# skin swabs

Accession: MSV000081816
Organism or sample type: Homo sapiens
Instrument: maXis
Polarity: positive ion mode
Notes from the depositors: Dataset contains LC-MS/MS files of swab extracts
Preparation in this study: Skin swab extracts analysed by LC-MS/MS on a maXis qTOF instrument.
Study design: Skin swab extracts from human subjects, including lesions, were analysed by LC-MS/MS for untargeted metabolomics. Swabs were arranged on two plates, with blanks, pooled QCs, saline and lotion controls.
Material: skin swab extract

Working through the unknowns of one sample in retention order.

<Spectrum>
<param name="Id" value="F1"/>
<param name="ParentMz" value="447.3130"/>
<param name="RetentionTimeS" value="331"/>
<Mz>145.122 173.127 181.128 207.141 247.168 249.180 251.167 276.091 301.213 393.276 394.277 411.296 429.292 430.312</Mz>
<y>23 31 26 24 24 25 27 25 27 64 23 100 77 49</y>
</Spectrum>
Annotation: Tentative composition C27H43O5+. A better scan would help confirm this. Some main peaks are unassigned, so the spectrum may be mixed.

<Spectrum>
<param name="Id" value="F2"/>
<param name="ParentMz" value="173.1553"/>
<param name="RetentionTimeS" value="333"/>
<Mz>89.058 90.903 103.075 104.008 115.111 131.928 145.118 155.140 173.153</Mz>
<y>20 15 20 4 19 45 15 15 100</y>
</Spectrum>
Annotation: Tentative composition C10H21O2+. A better scan would help confirm this.

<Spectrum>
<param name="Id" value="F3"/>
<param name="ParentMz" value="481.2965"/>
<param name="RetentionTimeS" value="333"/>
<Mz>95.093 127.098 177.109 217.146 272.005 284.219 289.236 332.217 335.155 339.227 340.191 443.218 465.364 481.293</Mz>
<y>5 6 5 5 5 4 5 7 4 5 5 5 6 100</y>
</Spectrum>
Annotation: The ion is C28H42NaO5+. Another ion of the same compound would help confirm this.

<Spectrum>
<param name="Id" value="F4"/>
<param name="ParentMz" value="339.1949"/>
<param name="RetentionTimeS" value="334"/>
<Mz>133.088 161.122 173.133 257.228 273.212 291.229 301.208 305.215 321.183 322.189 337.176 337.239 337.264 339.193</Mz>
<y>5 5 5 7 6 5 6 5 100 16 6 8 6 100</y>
<ion>"" "" "C13H17+" "" "" "" "" "" "C20H26NaO2+ (loss of H2O)" "" "" "" "" "precursor"</ion>
</Spectrum>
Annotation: C20H28NaO3+; most likely C20H28O3 as [M+Na]+. No structure assigned. A better scan would help confirm this. Estimated probability 0.82.
Possible structures for C20H28O3 [M+Na]+ (probability): CC(C)(O)c1ccc2c(c1)CCC1C(C)(C(=O)O)CCCC21C 0.16 | CC(C)c1ccc2c(c1)C(O)CC1C(C)(C(=O)O)CCCC21C 0.08 | not listed 0.76

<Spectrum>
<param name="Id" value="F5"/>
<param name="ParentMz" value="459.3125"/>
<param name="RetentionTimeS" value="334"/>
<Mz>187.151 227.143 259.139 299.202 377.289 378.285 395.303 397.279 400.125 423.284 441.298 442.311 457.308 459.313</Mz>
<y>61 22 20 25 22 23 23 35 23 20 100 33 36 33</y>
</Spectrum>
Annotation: Tentative composition C28H43O5+. Some main peaks are unassigned, so the spectrum may be mixed.

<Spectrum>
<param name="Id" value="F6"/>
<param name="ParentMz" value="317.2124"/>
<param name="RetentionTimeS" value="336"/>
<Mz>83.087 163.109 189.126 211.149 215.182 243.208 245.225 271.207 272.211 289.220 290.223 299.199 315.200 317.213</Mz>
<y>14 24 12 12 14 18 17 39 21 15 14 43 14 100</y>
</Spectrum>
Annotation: C20H29O3+; most likely C20H28O3 as [M+H]+. No structure assigned.

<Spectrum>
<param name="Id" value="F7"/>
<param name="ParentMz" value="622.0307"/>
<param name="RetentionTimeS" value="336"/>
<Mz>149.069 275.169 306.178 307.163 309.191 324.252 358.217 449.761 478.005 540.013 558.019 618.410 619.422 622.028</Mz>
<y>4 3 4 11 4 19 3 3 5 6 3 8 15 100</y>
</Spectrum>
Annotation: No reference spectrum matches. Formula: undetermined. Losses from the precursor: CH2O2 + H2O to 558.019.

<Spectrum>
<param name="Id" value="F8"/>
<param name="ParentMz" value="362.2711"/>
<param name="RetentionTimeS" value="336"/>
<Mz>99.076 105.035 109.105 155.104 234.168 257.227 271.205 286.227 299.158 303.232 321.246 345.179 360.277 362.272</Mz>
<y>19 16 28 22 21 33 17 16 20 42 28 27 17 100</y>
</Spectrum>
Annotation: Tentative composition C22H36NO3+. A better scan would help confirm this.

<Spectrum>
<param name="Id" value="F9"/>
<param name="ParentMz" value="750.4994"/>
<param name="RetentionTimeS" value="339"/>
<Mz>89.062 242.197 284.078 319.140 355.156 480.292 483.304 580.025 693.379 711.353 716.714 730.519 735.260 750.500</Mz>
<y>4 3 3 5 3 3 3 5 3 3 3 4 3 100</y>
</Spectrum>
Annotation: Tentative composition C38H72NO13+. The call may need more than this one scan.

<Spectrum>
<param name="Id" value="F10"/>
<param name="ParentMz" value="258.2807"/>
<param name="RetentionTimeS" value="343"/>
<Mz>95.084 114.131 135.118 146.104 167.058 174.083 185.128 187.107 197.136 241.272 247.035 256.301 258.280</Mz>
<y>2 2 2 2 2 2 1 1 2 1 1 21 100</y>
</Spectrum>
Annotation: Tentative composition C16H36NO+. A better scan would help confirm this.

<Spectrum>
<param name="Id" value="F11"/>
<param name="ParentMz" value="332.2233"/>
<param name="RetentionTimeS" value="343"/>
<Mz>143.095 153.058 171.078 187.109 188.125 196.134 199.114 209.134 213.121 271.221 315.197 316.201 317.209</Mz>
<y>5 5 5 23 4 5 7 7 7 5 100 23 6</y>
<ion>"" "" "C12H11O+" "" "" "C11H18NO2+" "" "" "" "" "C20H27O3+ (loss of NH3)" "" ""</ion>
</Spectrum>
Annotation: Tentatively CC(C)c1ccc2c(c1)C(=O)CC1C(C)(C(=O)O)CCCC21C (C20H26O3, [M+NH4]+). Estimated probability 0.54.
Possible structures for C20H26O3 [M+NH4]+ (probability): CC(C)c1ccc2c(c1)C(=O)CC1C(C)(C(=O)O)CCCC21C 0.54 | CC(C)c1ccc2c(c1)C(=O)CC1C(C)(OC=O)CCCC21C 0.08 | CC(C)c1cc2c(cc1O)C1(C)CCCC3(C)C(=O)OC(C2)C31 0.06 | CC(C)c1ccc2c(c1)CC(=O)C1C(C)(C(=O)O)CCCC21C 0.05 | CC(C)c1ccc2c(c1)C(=O)CC1(C)C(C(=O)O)CCCC21C 0.05 | not listed 0.22

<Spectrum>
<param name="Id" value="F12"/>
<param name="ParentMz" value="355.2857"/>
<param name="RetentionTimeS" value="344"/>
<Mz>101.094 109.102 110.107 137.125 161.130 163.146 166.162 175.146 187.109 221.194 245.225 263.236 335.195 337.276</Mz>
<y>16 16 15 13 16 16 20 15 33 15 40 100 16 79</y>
<ion>"C6H13O+" "C8H13+" "" "" "" "" "" "C13H19+" "" "" "C18H29+" "C18H31O+ (loss of C3H8O3)" "" "C21H37O3+ (loss of H2O)"</ion>
</Spectrum>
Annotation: Likely the lipid MG 18:2 (C21H38O4, [M+H]+). Estimated probability 0.90.

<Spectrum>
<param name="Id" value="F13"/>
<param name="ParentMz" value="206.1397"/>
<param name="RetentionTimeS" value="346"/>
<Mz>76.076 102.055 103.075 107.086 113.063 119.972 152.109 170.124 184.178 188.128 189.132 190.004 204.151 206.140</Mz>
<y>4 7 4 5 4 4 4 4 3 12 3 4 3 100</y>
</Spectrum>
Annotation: C9H20NO4+; most likely C9H19NO4 as [M+H]+. No structure assigned.

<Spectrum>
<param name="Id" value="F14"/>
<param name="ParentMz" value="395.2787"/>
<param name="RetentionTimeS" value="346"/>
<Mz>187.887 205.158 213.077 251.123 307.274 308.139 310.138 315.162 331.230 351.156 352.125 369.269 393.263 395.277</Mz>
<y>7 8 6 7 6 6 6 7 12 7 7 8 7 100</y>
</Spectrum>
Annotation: Tentative composition C21H40NaO5+. Another ion of the same compound would help confirm this.

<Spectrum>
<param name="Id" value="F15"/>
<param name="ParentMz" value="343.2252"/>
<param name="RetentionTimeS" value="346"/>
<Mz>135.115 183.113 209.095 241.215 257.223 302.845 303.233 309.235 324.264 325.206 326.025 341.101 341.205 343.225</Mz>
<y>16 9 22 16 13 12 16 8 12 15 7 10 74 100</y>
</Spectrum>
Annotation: Tentative composition C20H32NaO3+. Another ion of the same compound would help confirm this.

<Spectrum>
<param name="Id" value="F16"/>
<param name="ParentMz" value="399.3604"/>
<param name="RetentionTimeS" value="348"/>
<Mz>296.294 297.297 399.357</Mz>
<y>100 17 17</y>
<ion>"C19H38NO+" "" "precursor"</ion>
</Spectrum>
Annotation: Likely pendecamaine, CCCCCCCCCCCCCCCC(=O)NCCC[N+](C)(C)CC(=O)[O-] or a close isomer (C23H46N2O3, [M+H]+). Likely class: Carboxylic acids and derivatives. Estimated probability 0.80.
Possible structures for C23H46N2O3 [M+H]+ (probability): pendecamaine, CCCCCCCCCCCCCCCC(=O)NCCC[N+](C)(C)CC(=O)[O-] 0.80 | not listed 0.20

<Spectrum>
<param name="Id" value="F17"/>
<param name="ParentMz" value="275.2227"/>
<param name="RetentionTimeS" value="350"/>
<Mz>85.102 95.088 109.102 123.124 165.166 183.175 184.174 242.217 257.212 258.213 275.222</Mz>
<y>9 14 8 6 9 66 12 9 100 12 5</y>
<ion>"C6H13+" "" "C8H13+" "" "" "C12H23O+ (loss of C3H8O3)" "" "" "C15H29O3+ (loss of H2O)" "" "precursor"</ion>
</Spectrum>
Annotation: Likely the lipid MG 12:0 (C15H30O4, [M+H]+). A better scan would help confirm this. Estimated probability 0.74.

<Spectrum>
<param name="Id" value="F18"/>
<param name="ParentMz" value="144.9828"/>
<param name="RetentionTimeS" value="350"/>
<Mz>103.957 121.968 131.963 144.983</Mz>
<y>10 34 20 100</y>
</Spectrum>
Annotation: Probably not a sample metabolite as such: chromium adduct ion, CrC2H7NO3+. Estimated probability 0.86.

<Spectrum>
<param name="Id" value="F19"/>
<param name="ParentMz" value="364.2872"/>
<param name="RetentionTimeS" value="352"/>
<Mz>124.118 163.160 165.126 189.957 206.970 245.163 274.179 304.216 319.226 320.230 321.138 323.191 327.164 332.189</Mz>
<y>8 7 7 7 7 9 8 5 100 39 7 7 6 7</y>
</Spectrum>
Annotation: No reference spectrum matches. Candidate ion formulas, none certain: C22H38NO3+ (34% of fragment height). Losses from the precursor: C2H7N to 319.226.

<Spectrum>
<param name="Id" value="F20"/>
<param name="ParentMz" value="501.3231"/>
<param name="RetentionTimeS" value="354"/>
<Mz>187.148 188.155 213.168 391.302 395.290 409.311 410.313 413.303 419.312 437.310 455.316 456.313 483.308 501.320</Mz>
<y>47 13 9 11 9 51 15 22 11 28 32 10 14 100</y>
<ion>"C14H19+" "" "" "" "C27H39O2+" "C28H41O2+ (loss of C2H4O4)" "" "C27H41O3+ (loss of C3H4O3)" "C26H43O4+ (loss of C4H2O2)" "C29H41O3+ (loss of CH2O2 + H2O)" "C29H43O4+ (loss of CH2O2)" "" "C30H43O5+ (loss of H2O)" "precursor"</ion>
</Spectrum>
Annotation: Tentative composition C30H45O6+. Estimated probability 0.77.

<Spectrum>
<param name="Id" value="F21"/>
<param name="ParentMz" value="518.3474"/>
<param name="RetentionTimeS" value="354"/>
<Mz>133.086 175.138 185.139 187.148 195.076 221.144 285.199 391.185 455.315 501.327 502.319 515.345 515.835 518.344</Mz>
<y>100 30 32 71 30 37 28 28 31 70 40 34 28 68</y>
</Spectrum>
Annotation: Tentative composition C30H48NO6+. Another ion of the same compound would help confirm this.

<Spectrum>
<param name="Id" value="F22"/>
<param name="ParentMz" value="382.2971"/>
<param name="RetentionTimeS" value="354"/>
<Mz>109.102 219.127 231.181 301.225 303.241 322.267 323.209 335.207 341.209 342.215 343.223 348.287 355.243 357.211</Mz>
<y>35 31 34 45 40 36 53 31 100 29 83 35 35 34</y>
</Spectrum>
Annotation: Tentative composition C20H41NNaO4+. Another ion of the same compound would help confirm this.

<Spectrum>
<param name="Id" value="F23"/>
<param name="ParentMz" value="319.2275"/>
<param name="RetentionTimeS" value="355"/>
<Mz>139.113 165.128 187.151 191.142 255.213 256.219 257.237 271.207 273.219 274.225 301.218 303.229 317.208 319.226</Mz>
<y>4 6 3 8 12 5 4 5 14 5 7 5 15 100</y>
<ion>"C9H15O+" "C11H17O+" "" "C13H19O+" "C19H27+ (loss of CH2O2 + H2O)" "" "" "C19H27O+ (loss of CH4O2)" "C19H29O+ (loss of CH2O2)" "" "C20H29O2+ (loss of H2O)" "" "" "precursor"</ion>
</Spectrum>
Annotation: The ion is C20H31O3+. Estimated probability 1.00.

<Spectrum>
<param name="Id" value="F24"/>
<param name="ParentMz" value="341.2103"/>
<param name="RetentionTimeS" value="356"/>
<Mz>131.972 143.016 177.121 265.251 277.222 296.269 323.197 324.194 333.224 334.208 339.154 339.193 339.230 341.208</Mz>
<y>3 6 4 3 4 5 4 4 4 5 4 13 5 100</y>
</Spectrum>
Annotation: Tentative composition C20H30NaO3+. A better scan would help confirm this.

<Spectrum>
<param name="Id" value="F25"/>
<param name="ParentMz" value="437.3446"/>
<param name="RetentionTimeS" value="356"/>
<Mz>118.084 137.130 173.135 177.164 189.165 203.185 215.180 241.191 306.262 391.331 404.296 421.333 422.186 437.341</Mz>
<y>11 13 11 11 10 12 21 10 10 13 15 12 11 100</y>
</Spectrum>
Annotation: Tentative composition C30H45O2+. A better scan would help confirm this.

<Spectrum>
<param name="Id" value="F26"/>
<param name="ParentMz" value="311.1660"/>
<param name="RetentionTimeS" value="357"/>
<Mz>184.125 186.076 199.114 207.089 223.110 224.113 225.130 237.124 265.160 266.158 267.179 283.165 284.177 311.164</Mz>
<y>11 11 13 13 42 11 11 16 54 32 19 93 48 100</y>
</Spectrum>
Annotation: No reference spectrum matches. Formula: undetermined. Losses from the precursor: CO2 to 267.179, CH2O2 to 265.160.

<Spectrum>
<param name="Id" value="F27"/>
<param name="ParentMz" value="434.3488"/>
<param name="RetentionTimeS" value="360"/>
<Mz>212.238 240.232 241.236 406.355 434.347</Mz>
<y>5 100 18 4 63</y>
<ion>"C14H30N+" "C15H30NO+" "" "C22H48NO5+ (loss of CO)" "precursor"</ion>
</Spectrum>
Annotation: C23H48NO6+; most likely C23H47NO6 as [M+H]+. No structure assigned. Estimated probability 0.84.
Possible structures for C23H47NO6 [M+H]+ (probability): CCCCCCCCCCCCN(C=O)CCOCCOCCOCCOCCO (in silico) 0.23 | not listed 0.77

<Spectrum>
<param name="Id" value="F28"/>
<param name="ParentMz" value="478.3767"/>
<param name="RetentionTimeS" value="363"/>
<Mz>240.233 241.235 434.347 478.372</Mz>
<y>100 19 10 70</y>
<ion>"C15H30NO+" "" "C23H48NO6+ (loss of C2H4O)" "precursor"</ion>
</Spectrum>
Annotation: Tentative composition C25H52NO7+. Estimated probability 0.54.
Possible structures for C25H51NO7 [M+H]+ (probability): CCCCCCCCCCCCN(C=O)CCOCCOCCOCCOCCOCCO (in silico) 0.20 | not listed 0.80

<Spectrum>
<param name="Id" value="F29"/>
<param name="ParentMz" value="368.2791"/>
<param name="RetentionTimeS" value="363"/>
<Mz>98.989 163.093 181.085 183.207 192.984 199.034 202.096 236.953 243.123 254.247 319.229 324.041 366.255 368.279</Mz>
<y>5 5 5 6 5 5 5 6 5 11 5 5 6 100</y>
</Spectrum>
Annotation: Tentative composition C19H39NNaO4+. Another ion of the same compound would help confirm this.
